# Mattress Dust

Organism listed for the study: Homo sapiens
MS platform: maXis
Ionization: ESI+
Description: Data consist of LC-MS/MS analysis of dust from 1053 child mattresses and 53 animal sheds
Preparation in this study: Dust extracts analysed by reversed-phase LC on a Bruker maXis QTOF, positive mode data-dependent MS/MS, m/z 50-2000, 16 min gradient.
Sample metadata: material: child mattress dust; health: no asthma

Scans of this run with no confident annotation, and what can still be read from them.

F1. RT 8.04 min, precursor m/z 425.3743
MZ=322.3104, i=1000, label=C21H40NO+;
MZ=323.3143, i=185;
MZ=307.2649, i=83, label=C20H35O2+;
MZ=324.3170, i=49;
MZ=308.2700, i=40
Annotation?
Tentatively CCCCCCCCC=CCCCCCCCC(=O)NCCC[N+](C)(C)CC(=O)[O-] or a related isomer (C25H48N2O3, [M+H]+).
Ranked candidates for C25H48N2O3 [M+H]+: CCCCCCCCC=CCCCCCCCC(=O)NCCC[N+](C)(C)CC(=O)[O-]: 69% | other: 31%

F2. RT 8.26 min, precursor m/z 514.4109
MZ=255.2309, i=1000, label=C16H31O2+;
MZ=215.1274, i=715, label=C11H19O4+;
MZ=256.2350, i=195;
MZ=514.4086, i=186, label=C29H56NO6+ precursor;
MZ=216.1284, i=108;
MZ=97.1040, i=72;
MZ=283.2611, i=71, label=C18H35O2+;
MZ=125.0968, i=52, label=C8H13O+
Which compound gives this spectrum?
Ion formula probably C29H56NO6+.

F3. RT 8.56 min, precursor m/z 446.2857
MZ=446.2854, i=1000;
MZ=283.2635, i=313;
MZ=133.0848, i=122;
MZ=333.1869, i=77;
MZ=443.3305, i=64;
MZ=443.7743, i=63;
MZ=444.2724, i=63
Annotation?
Ranked ion formulas (unconfirmed): C26H40NO5+ 0.11.

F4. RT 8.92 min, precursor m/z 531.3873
MZ=531.3857, i=1000, label=C27H56NaO8+ precursor;
MZ=311.2951, i=78, label=C20H39O2+;
MZ=255.2319, i=55, label=C16H31O2+
Identity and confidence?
Ion C27H56NaO8+, likely [M+Na]+ of C27H56O8; structure open. Another ion of the same compound would help confirm this.
